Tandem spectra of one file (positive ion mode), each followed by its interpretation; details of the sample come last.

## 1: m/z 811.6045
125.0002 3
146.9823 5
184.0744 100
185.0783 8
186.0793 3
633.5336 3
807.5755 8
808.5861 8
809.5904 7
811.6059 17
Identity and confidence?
Probably PC 38:4, C46H84NO8P, as [M+H]+. The selected precursor is its M+1 isotope peak. RT 643 s.

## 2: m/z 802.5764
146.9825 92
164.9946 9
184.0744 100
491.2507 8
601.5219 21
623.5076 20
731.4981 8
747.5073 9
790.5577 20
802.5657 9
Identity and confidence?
Best ion formula, uncertain: C45H82NNaO7P+. Another ion of the same compound would help confirm this. RT 643 s.
Annotated peaks: 491.2507 C25H41NaO6P+; 731.4981 C41H73NaO7P+ (loss of C4H9N); 802.5657 C45H82NNaO7P+ precursor

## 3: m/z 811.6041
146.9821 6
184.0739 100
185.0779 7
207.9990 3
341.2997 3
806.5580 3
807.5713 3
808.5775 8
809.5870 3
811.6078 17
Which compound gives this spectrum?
Lipid PC 38:4 (C46H84NO8P, [M+H]+); chains and positions are not fixed. The selected precursor is its M+1 isotope peak. RT 644 s.

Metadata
Organism: Homo sapiens
Instrument: maXis
Preparation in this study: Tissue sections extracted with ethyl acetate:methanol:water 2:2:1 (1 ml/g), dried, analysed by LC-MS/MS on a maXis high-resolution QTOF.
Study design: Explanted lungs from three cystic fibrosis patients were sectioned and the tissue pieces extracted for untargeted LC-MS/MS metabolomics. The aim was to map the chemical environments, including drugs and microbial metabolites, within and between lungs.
Sample metadata: extract: ethyl acetate:methanol:water 2:2:1; material: lung tissue; clinical group: cystic fibrosis
Title: Cystic Fibrosis Human lung tissue
